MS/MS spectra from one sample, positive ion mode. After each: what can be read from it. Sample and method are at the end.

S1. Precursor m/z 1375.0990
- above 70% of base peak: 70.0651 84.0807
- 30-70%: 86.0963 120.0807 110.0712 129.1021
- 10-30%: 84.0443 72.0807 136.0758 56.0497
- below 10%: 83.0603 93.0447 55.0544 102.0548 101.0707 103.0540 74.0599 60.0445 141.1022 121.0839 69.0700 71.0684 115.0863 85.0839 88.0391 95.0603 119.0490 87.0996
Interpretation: Low-mass fragments fit 136.0758 C8H10NO+, 129.1021 C6H13N2O+, 120.0807 C8H10N+, 110.0712 C5H8N3+, 103.0540 C8H7+, 102.0548 C4H8NO2+, 101.0707 C4H9N2O+, 93.0447 C5H5N2+, 86.0963 C5H12N+, 84.0807 C5H10N+, 84.0443 C4H6NO+, 83.0603 C4H7N2+, 72.0807 C4H10N+, 70.0651 C4H8N+, 56.0497 C3H6N+, 55.0544 C4H7+. Often a marker: 136.0758 (tyrosine immonium), 120.0807 (phenylalanine immonium), 110.0712 (histidine immonium); isomers are possible. No formula scored well. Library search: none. tR 4.9 min.

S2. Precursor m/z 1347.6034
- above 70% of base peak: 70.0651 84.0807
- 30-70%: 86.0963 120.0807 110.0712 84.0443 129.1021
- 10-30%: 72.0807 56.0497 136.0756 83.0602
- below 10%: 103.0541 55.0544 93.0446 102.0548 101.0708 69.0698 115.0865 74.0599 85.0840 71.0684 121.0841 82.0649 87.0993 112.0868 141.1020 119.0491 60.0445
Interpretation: Low-mass fragments fit 136.0756 C8H10NO+, 129.1021 C6H13N2O+, 120.0807 C8H10N+, 115.0865 C5H11N2O+, 110.0712 C5H8N3+, 103.0541 C8H7+, 102.0548 C4H8NO2+, 101.0708 C4H9N2O+, 93.0446 C5H5N2+, 86.0963 C5H12N+, 84.0807 C5H10N+, 84.0443 C4H6NO+, 83.0602 C4H7N2+, 72.0807 C4H10N+, 70.0651 C4H8N+, 69.0698 C5H9+, 56.0497 C3H6N+, 55.0544 C4H7+. Often a marker: 136.0756 (tyrosine immonium), 120.0807 (phenylalanine immonium), 110.0712 (histidine immonium); isomers are possible. No formula scored well. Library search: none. tR 4.9 min.

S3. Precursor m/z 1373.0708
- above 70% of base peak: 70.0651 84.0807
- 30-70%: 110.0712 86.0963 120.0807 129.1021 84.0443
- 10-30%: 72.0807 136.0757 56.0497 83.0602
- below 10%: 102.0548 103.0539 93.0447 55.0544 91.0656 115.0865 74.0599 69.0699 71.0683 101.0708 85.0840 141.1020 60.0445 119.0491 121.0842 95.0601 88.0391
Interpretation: Low-mass fragments fit 136.0757 C8H10NO+, 129.1021 C6H13N2O+, 120.0807 C8H10N+, 115.0865 C5H11N2O+, 110.0712 C5H8N3+, 103.0539 C8H7+, 102.0548 C4H8NO2+, 93.0447 C5H5N2+, 86.0963 C5H12N+, 84.0807 C5H10N+, 84.0443 C4H6NO+, 83.0602 C4H7N2+, 72.0807 C4H10N+, 70.0651 C4H8N+, 56.0497 C3H6N+, 55.0544 C4H7+. Often a marker: 136.0757 (tyrosine immonium), 120.0807 (phenylalanine immonium), 110.0712 (histidine immonium); isomers are possible. No formula scored well. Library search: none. tR 4.9 min.

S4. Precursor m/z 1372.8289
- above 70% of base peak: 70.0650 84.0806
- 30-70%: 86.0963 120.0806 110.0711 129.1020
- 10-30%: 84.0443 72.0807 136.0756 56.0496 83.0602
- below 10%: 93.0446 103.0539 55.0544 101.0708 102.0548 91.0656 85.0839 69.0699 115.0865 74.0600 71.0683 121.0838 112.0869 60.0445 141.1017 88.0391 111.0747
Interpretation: Low-mass fragments fit 136.0756 C8H10NO+, 129.1020 C6H13N2O+, 120.0806 C8H10N+, 110.0711 C5H8N3+, 103.0539 C8H7+, 102.0548 C4H8NO2+, 101.0708 C4H9N2O+, 93.0446 C5H5N2+, 86.0963 C5H12N+, 84.0806 C5H10N+, 84.0443 C4H6NO+, 83.0602 C4H7N2+, 72.0807 C4H10N+, 70.0650 C4H8N+, 56.0496 C3H6N+, 55.0544 C4H7+. Often a marker: 136.0756 (tyrosine immonium), 120.0806 (phenylalanine immonium), 110.0711 (histidine immonium); isomers are possible. No formula scored well. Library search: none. tR 4.9 min.

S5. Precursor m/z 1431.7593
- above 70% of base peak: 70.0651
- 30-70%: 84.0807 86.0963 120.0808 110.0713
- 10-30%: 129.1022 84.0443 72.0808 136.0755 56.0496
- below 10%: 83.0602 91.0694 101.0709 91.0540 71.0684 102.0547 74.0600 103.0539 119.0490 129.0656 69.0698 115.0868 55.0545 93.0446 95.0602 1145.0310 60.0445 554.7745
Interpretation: Low-mass fragments fit 136.0755 C8H10NO+, 129.1022 C6H13N2O+, 120.0808 C8H10N+, 102.0547 C4H8NO2+, 101.0709 C4H9N2O+, 91.0540 C7H7+, 86.0963 C5H12N+, 84.0807 C5H10N+, 84.0443 C4H6NO+, 83.0602 C4H7N2+, 74.0600 C3H8NO+, 72.0808 C4H10N+, 70.0651 C4H8N+, 56.0496 C3H6N+. Often a marker: 120.0808 (phenylalanine immonium), 86.0963 (leucine or isoleucine immonium), 84.0807 (lysine or pipecolate immonium); isomers are possible. No formula scored well. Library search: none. tR 4.9 min.

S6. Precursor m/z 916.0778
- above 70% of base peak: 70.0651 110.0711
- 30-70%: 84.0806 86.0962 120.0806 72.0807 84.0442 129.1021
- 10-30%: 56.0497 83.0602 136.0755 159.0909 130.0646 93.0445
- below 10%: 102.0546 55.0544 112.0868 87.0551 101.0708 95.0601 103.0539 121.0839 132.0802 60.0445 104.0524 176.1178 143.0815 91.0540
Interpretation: Low-mass fragments fit 159.0909 C10H11N2+, 143.0815 C6H11N2O2+, 136.0755 C8H10NO+, 132.0802 C9H10N+, 130.0646 C9H8N+, 129.1021 C6H13N2O+, 120.0806 C8H10N+, 112.0868 C5H10N3+, 110.0711 C5H8N3+, 103.0539 C8H7+, 102.0546 C4H8NO2+, 101.0708 C4H9N2O+, 95.0601 C5H7N2+, 93.0445 C5H5N2+, 91.0540 C7H7+, 87.0551 C3H7N2O+, 86.0962 C5H12N+, 84.0806 C5H10N+, 84.0442 C4H6NO+, 83.0602 C4H7N2+, 72.0807 C4H10N+, 70.0651 C4H8N+, 60.0445 C2H6NO+, 56.0497 C3H6N+, 55.0544 C4H7+. Often a marker: 120.0806 (phenylalanine immonium), 110.0711 (histidine immonium), 86.0962 (leucine or isoleucine immonium); isomers are possible. No formula scored well. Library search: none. tR 4.8 min.

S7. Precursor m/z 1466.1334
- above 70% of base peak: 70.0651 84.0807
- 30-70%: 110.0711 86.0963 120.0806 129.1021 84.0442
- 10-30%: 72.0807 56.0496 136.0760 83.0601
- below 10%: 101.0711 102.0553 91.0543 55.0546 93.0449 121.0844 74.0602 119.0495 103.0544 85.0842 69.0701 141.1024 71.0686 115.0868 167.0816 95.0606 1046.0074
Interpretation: Low-mass fragments fit 136.0760 C8H10NO+, 129.1021 C6H13N2O+, 120.0806 C8H10N+, 110.0711 C5H8N3+, 102.0553 C4H8NO2+, 101.0711 C4H9N2O+, 93.0449 C5H5N2+, 91.0543 C7H7+, 86.0963 C5H12N+, 84.0807 C5H10N+, 84.0442 C4H6NO+, 83.0601 C4H7N2+, 74.0602 C3H8NO+, 72.0807 C4H10N+, 70.0651 C4H8N+, 56.0496 C3H6N+, 55.0546 C4H7+. Often a marker: 120.0806 (phenylalanine immonium), 110.0711 (histidine immonium), 86.0963 (leucine or isoleucine immonium); isomers are possible. No formula scored well. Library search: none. tR 4.9 min.

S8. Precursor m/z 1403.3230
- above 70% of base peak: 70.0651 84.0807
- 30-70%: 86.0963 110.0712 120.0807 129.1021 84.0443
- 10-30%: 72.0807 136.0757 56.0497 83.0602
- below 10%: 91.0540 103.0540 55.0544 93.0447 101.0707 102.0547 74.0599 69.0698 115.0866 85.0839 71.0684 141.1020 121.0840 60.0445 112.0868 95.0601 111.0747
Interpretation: Low-mass fragments fit 136.0757 C8H10NO+, 129.1021 C6H13N2O+, 120.0807 C8H10N+, 110.0712 C5H8N3+, 103.0540 C8H7+, 102.0547 C4H8NO2+, 101.0707 C4H9N2O+, 93.0447 C5H5N2+, 91.0540 C7H7+, 86.0963 C5H12N+, 84.0807 C5H10N+, 84.0443 C4H6NO+, 83.0602 C4H7N2+, 74.0599 C3H8NO+, 72.0807 C4H10N+, 70.0651 C4H8N+, 56.0497 C3H6N+, 55.0544 C4H7+. Often a marker: 136.0757 (tyrosine immonium), 120.0807 (phenylalanine immonium), 110.0712 (histidine immonium); isomers are possible. No formula scored well. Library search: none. tR 4.9 min.

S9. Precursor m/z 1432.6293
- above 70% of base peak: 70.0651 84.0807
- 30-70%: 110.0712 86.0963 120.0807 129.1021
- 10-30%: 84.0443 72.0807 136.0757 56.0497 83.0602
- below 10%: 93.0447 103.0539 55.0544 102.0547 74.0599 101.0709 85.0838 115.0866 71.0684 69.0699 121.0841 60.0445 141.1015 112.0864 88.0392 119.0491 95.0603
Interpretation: Low-mass fragments fit 136.0757 C8H10NO+, 129.1021 C6H13N2O+, 120.0807 C8H10N+, 110.0712 C5H8N3+, 103.0539 C8H7+, 102.0547 C4H8NO2+, 101.0709 C4H9N2O+, 93.0447 C5H5N2+, 86.0963 C5H12N+, 84.0807 C5H10N+, 84.0443 C4H6NO+, 83.0602 C4H7N2+, 74.0599 C3H8NO+, 72.0807 C4H10N+, 70.0651 C4H8N+, 56.0497 C3H6N+, 55.0544 C4H7+. Often a marker: 136.0757 (tyrosine immonium), 120.0807 (phenylalanine immonium), 110.0712 (histidine immonium); isomers are possible. No formula scored well. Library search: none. tR 4.9 min.

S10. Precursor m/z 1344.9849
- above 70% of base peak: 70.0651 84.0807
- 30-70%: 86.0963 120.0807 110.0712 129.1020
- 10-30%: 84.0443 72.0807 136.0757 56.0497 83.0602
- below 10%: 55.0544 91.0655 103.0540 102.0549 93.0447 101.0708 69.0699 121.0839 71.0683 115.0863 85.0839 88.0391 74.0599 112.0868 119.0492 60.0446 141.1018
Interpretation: Low-mass fragments fit 136.0757 C8H10NO+, 129.1020 C6H13N2O+, 120.0807 C8H10N+, 110.0712 C5H8N3+, 103.0540 C8H7+, 102.0549 C4H8NO2+, 101.0708 C4H9N2O+, 93.0447 C5H5N2+, 86.0963 C5H12N+, 84.0807 C5H10N+, 84.0443 C4H6NO+, 83.0602 C4H7N2+, 72.0807 C4H10N+, 70.0651 C4H8N+, 56.0497 C3H6N+, 55.0544 C4H7+. Often a marker: 136.0757 (tyrosine immonium), 120.0807 (phenylalanine immonium), 110.0712 (histidine immonium); isomers are possible. No formula scored well. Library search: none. tR 4.9 min.

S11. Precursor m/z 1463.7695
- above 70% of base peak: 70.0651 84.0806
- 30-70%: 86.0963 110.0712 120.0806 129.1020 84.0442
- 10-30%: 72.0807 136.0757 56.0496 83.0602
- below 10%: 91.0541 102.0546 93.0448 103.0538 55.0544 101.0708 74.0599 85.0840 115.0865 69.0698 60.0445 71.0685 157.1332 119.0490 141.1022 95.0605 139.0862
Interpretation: Low-mass fragments fit 136.0757 C8H10NO+, 129.1020 C6H13N2O+, 120.0806 C8H10N+, 110.0712 C5H8N3+, 103.0538 C8H7+, 102.0546 C4H8NO2+, 101.0708 C4H9N2O+, 93.0448 C5H5N2+, 91.0541 C7H7+, 86.0963 C5H12N+, 84.0806 C5H10N+, 84.0442 C4H6NO+, 83.0602 C4H7N2+, 72.0807 C4H10N+, 70.0651 C4H8N+, 56.0496 C3H6N+, 55.0544 C4H7+. Often a marker: 136.0757 (tyrosine immonium), 120.0806 (phenylalanine immonium), 110.0712 (histidine immonium); isomers are possible. No formula scored well. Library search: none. tR 4.9 min.

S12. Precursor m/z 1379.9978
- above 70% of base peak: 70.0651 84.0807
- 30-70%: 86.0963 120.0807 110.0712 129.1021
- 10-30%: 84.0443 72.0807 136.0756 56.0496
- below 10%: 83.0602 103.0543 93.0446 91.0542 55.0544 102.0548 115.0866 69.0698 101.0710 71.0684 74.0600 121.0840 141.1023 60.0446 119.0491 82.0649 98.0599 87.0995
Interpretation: Tentatively O=C1CCCCC(=O)NCCCCCCNC(=O)CCCCC(=O)NCCCCCCNC(=O)CCCCC(=O)NCCCCCCN1 (C36H66N6O6, [2M+Na]+). Another ion of the same compound would help confirm this. Confidence 0.51. tR 4.9 min.
Peak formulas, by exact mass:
55.0544 C4H7+
56.0496 C3H6N+
69.0698 C5H9+
70.0651 C4H8N+
72.0807 C4H10N+
74.0600 C3H8NO+
83.0602 C4H7N2+
84.0443 C4H6NO+
84.0807 C5H10N+
86.0963 C5H12N+
91.0542 C7H7+
93.0446 C5H5N2+
101.0710 C4H9N2O+
102.0548 C4H8NO2+
103.0543 C8H7+
110.0712 C5H8N3+
115.0866 C5H11N2O+
120.0807 C8H10N+
129.1021 C6H13N2O+
136.0756 C8H10NO+

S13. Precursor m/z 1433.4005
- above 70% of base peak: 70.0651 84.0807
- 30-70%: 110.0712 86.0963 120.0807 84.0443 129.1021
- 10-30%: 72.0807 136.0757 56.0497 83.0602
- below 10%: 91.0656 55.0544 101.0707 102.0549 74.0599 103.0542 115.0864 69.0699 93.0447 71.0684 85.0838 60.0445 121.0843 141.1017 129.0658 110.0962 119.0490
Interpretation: Low-mass fragments fit 136.0757 C8H10NO+, 129.1021 C6H13N2O+, 120.0807 C8H10N+, 115.0864 C5H11N2O+, 110.0712 C5H8N3+, 103.0542 C8H7+, 102.0549 C4H8NO2+, 101.0707 C4H9N2O+, 86.0963 C5H12N+, 84.0807 C5H10N+, 84.0443 C4H6NO+, 83.0602 C4H7N2+, 74.0599 C3H8NO+, 72.0807 C4H10N+, 70.0651 C4H8N+, 56.0497 C3H6N+, 55.0544 C4H7+. Often a marker: 136.0757 (tyrosine immonium), 120.0807 (phenylalanine immonium), 110.0712 (histidine immonium); isomers are possible. No formula scored well. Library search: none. tR 4.9 min.

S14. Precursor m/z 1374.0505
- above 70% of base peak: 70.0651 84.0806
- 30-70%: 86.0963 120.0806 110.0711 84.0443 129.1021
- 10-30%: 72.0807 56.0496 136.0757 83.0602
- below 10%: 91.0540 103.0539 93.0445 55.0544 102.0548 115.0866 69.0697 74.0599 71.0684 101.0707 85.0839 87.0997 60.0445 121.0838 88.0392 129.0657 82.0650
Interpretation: Low-mass fragments fit 136.0757 C8H10NO+, 129.1021 C6H13N2O+, 120.0806 C8H10N+, 110.0711 C5H8N3+, 103.0539 C8H7+, 102.0548 C4H8NO2+, 93.0445 C5H5N2+, 91.0540 C7H7+, 86.0963 C5H12N+, 84.0806 C5H10N+, 84.0443 C4H6NO+, 83.0602 C4H7N2+, 72.0807 C4H10N+, 70.0651 C4H8N+, 56.0496 C3H6N+, 55.0544 C4H7+. Often a marker: 120.0806 (phenylalanine immonium), 110.0711 (histidine immonium), 86.0963 (leucine or isoleucine immonium); isomers are possible. No formula scored well. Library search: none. tR 4.9 min.

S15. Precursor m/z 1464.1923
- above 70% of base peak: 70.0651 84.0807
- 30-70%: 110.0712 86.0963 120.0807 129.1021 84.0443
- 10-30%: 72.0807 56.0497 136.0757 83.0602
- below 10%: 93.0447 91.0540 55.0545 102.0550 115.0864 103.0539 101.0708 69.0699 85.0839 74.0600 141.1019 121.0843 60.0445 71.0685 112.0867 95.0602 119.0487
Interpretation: Low-mass fragments fit 136.0757 C8H10NO+, 129.1021 C6H13N2O+, 120.0807 C8H10N+, 115.0864 C5H11N2O+, 110.0712 C5H8N3+, 103.0539 C8H7+, 102.0550 C4H8NO2+, 101.0708 C4H9N2O+, 93.0447 C5H5N2+, 91.0540 C7H7+, 86.0963 C5H12N+, 84.0807 C5H10N+, 84.0443 C4H6NO+, 83.0602 C4H7N2+, 72.0807 C4H10N+, 70.0651 C4H8N+, 69.0699 C5H9+, 56.0497 C3H6N+, 55.0545 C4H7+. Often a marker: 136.0757 (tyrosine immonium), 120.0807 (phenylalanine immonium), 110.0712 (histidine immonium); isomers are possible. No formula scored well. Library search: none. tR 4.9 min.

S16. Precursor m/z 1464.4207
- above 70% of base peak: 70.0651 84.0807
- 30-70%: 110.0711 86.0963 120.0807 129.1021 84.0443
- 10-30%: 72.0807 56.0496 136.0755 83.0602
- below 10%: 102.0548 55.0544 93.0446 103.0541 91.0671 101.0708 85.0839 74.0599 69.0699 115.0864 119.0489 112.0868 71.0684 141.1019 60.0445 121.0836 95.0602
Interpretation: Low-mass fragments fit 136.0755 C8H10NO+, 129.1021 C6H13N2O+, 120.0807 C8H10N+, 110.0711 C5H8N3+, 103.0541 C8H7+, 102.0548 C4H8NO2+, 101.0708 C4H9N2O+, 93.0446 C5H5N2+, 86.0963 C5H12N+, 84.0807 C5H10N+, 84.0443 C4H6NO+, 83.0602 C4H7N2+, 72.0807 C4H10N+, 70.0651 C4H8N+, 56.0496 C3H6N+, 55.0544 C4H7+. Often a marker: 136.0755 (tyrosine immonium), 120.0807 (phenylalanine immonium), 110.0711 (histidine immonium); isomers are possible. No formula scored well. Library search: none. tR 4.9 min.

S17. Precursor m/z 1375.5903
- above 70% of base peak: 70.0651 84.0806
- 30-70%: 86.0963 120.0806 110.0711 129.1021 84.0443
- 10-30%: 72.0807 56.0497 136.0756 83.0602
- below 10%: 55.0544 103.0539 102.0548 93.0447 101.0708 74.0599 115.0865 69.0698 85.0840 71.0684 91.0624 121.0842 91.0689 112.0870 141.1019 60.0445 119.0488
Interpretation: Low-mass fragments fit 136.0756 C8H10NO+, 129.1021 C6H13N2O+, 120.0806 C8H10N+, 110.0711 C5H8N3+, 103.0539 C8H7+, 102.0548 C4H8NO2+, 101.0708 C4H9N2O+, 93.0447 C5H5N2+, 86.0963 C5H12N+, 84.0806 C5H10N+, 84.0443 C4H6NO+, 83.0602 C4H7N2+, 74.0599 C3H8NO+, 72.0807 C4H10N+, 70.0651 C4H8N+, 56.0497 C3H6N+, 55.0544 C4H7+. Often a marker: 136.0756 (tyrosine immonium), 120.0806 (phenylalanine immonium), 110.0711 (histidine immonium); isomers are possible. No formula scored well. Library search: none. tR 4.9 min.

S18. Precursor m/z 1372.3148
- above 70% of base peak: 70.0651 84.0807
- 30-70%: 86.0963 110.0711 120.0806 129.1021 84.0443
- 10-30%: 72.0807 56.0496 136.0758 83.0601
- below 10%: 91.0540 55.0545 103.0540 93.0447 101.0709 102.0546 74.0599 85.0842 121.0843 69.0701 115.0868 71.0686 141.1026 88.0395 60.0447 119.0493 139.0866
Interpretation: Low-mass fragments fit 136.0758 C8H10NO+, 129.1021 C6H13N2O+, 120.0806 C8H10N+, 110.0711 C5H8N3+, 103.0540 C8H7+, 102.0546 C4H8NO2+, 101.0709 C4H9N2O+, 93.0447 C5H5N2+, 91.0540 C7H7+, 86.0963 C5H12N+, 84.0807 C5H10N+, 84.0443 C4H6NO+, 83.0601 C4H7N2+, 74.0599 C3H8NO+, 72.0807 C4H10N+, 70.0651 C4H8N+, 56.0496 C3H6N+, 55.0545 C4H7+. Often a marker: 136.0758 (tyrosine immonium), 120.0806 (phenylalanine immonium), 110.0711 (histidine immonium); isomers are possible. No formula scored well. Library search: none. tR 4.9 min.

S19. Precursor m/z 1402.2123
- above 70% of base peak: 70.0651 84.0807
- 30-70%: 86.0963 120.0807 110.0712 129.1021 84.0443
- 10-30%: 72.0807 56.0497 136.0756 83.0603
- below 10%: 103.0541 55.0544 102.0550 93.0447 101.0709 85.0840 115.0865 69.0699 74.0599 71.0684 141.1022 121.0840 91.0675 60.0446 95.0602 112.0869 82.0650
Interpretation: Low-mass fragments fit 136.0756 C8H10NO+, 129.1021 C6H13N2O+, 120.0807 C8H10N+, 115.0865 C5H11N2O+, 110.0712 C5H8N3+, 103.0541 C8H7+, 102.0550 C4H8NO2+, 101.0709 C4H9N2O+, 93.0447 C5H5N2+, 86.0963 C5H12N+, 84.0807 C5H10N+, 84.0443 C4H6NO+, 83.0603 C4H7N2+, 72.0807 C4H10N+, 70.0651 C4H8N+, 56.0497 C3H6N+, 55.0544 C4H7+. Often a marker: 136.0756 (tyrosine immonium), 120.0807 (phenylalanine immonium), 110.0712 (histidine immonium); isomers are possible. No formula scored well. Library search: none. tR 4.9 min.

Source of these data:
Species: Mus musculus
Acquired on: Q Exactive
This injection: material: kidney; genotype: wild type; extract: 70% methanol
Title: BAAT knockout mouse metabolome
MassIVE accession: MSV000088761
